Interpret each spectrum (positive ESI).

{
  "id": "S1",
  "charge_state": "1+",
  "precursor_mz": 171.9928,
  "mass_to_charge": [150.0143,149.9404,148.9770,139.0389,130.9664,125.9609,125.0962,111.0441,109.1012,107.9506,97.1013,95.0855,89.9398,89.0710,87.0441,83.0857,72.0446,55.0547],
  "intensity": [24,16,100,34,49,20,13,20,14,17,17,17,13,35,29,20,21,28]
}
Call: Probably not a sample metabolite as such: iron adduct ion, FeC4H8N2O2+. A better scan would help confirm this. (p = 0.92). tR 0.2 min.

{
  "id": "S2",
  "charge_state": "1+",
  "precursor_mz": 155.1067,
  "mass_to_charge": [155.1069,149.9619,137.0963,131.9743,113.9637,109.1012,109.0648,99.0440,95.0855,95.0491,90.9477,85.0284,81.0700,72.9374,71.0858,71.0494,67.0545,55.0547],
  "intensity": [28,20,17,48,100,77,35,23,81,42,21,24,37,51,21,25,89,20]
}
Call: Mass differences fit CH2O2 to 109.1012, C2H6O to 109.0648, C4H8 to 99.0440, C2H4O2 to 95.0855. Ion formula C9H15O2+; adduct and structure open. (p = 1.00). tR 0.2 min.
Structure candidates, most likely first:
5-pentyl-3H-furan-2-one, CCCCCC1=CCC(=O)O1 as [M+H]+ 5%
4-oxononanoic acid, CCCCCC(=O)CCC(=O)O as [M+H-H2O]+ 5%
none of these 90%

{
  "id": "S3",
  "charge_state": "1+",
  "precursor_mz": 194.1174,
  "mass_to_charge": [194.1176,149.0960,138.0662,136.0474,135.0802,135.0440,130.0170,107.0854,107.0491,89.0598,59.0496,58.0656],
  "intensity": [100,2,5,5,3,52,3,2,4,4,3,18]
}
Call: Mass differences fit C3H9N to 135.0440. Ion formula probably C11H16NO2+. (p = 0.66). tR 0.2 min.
Structure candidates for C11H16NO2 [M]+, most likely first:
(3-carboxyphenyl)methyl-trimethylazanium, C[N+](C)(C)Cc1cccc(C(=O)O)c1 27%
(4-carboxyphenyl)methyl-trimethylazanium, C[N+](C)(C)Cc1ccc(C(=O)O)cc1 5%
none of these 68%

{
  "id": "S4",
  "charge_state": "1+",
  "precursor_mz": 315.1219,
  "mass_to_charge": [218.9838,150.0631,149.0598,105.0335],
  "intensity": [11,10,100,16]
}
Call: Fragments: 149.0598 C9H9O2+, 105.0335 C7H5O+. [M+H]+ of C18H18O5, probably Diethylene glycol dibenzoate, O=C(OCCOCCOC(=O)c1ccccc1)c1ccccc1. (p = 0.84). tR 0.2 min.
Structure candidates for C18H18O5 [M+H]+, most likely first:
Diethylene glycol dibenzoate, O=C(OCCOCCOC(=O)c1ccccc1)c1ccccc1 84%
none of these 16%

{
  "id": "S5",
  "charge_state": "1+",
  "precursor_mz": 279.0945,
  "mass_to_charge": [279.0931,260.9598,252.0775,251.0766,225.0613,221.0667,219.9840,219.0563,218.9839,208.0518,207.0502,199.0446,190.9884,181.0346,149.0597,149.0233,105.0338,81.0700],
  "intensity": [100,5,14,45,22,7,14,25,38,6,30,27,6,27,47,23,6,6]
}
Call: Probably not a sample metabolite as such: calcium adduct ion, CaC10H23O4S+. (p = 0.54). tR 0.2 min.

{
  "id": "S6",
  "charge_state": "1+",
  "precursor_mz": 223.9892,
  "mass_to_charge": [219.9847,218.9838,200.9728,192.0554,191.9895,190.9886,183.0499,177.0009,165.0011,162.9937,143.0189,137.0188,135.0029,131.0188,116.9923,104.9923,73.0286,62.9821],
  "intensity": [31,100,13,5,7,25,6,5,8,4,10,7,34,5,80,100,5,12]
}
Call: Likely inorganic or metal-containing ion. A better scan would help confirm this. (p = 0.78). tR 0.2 min.

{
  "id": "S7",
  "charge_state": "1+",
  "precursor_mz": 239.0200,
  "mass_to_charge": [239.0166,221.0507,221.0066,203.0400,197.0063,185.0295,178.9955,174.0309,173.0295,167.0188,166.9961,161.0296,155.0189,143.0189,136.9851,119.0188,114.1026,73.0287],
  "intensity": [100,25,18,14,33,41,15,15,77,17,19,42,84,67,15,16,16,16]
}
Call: Probably not a sample metabolite as such: calcium adduct ion, CaC13H11S+. (p = 0.69). tR 0.2 min.

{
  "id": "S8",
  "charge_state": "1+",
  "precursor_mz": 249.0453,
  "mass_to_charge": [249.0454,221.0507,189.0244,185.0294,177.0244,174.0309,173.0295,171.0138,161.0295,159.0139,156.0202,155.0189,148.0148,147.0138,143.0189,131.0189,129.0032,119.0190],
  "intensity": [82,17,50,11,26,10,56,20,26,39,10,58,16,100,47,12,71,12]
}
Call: Mass differences fit CO to 221.0507, C2H4O2 to 189.0244, CH2O2 + H2O to 185.0294. Candidate ion formulas, none certain: C6H9N4O7+ (87% of fragment height). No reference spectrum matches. tR 0.2 min.

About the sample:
Species: Homo sapiens
MS platform: Q Exactive
Extract: ethanol-water (9:1)
Time: day 2
Method: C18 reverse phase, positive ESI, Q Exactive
Material: oral cavity swab
